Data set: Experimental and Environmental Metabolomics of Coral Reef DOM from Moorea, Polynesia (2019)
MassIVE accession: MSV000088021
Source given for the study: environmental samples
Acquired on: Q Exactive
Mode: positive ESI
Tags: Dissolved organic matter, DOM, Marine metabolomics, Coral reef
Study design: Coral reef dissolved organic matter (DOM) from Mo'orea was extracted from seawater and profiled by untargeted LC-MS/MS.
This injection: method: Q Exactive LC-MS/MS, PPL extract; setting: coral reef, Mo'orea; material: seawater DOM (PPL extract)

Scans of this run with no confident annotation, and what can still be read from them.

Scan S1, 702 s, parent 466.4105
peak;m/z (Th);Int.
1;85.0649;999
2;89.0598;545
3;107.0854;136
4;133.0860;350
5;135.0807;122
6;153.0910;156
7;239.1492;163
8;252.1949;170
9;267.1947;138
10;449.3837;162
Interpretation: [M+NH4]+ of C25H52O6; a weak lead is CCCCCCCCCCCCCCCOCCOCCOCCOCCOCCO or something close to it. Class: Organooxygen compounds.
Ranked candidates for C25H52O6 [M+NH4]+: CCCCCCCCCCCCCCCOCCOCCOCCOCCOCCO (0.27) | something else (0.73)
Fragment ions: 449.3837: C25H53O6+ loss of NH3 | 239.1492: C10H23O6+ | 153.0910: C9H13O2+ | 135.0807: C9H11O+ | 107.0854: C8H11+ | 85.0649: C5H9O+

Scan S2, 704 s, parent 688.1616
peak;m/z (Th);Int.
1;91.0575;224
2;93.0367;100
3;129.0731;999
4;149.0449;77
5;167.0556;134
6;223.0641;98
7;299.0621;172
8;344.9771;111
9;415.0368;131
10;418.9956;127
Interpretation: Reads as siloxane background ion. A better scan would help confirm this.

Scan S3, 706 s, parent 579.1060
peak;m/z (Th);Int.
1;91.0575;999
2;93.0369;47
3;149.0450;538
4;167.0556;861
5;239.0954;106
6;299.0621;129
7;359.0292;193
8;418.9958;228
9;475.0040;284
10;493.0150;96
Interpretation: Reads as siloxane background ion.

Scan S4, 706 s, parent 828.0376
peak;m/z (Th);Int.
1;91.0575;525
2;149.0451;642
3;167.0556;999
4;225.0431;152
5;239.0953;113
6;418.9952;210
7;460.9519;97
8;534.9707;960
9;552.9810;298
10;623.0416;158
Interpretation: Reads as siloxane background ion.

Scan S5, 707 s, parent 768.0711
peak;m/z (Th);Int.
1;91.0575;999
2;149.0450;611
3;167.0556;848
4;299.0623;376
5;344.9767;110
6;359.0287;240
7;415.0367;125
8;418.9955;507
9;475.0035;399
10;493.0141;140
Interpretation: Reads as siloxane background ion.

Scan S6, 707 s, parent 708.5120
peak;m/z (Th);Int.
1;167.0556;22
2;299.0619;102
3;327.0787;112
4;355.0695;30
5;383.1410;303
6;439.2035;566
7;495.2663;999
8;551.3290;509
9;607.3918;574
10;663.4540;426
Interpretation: Reads as siloxane background ion. A better scan would help confirm this.

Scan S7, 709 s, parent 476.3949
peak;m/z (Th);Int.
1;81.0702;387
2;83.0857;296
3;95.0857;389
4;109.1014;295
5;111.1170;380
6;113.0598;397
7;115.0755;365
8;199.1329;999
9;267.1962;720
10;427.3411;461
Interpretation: Likely formula C26H50O6 ([M+NH4]+, ion C26H54NO6+).
Fragment ions: 427.3411: C25H47O5+ loss of CH7NO | 199.1329: C11H19O3+ | 115.0755: C6H11O2+ | 113.0598: C6H9O2+ | 111.1170: C8H15+ | 109.1014: C8H13+ | 95.0857: C7H11+ | 83.0857: C6H11+ | 81.0702: C6H9+

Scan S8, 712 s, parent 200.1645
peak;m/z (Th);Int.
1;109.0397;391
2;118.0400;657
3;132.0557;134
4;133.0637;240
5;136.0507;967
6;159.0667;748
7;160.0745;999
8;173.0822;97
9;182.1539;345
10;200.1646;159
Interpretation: Ion formula probably C11H22NO2+. Possibly formed in the source. Much of the strong signal is not assigned to this ion.
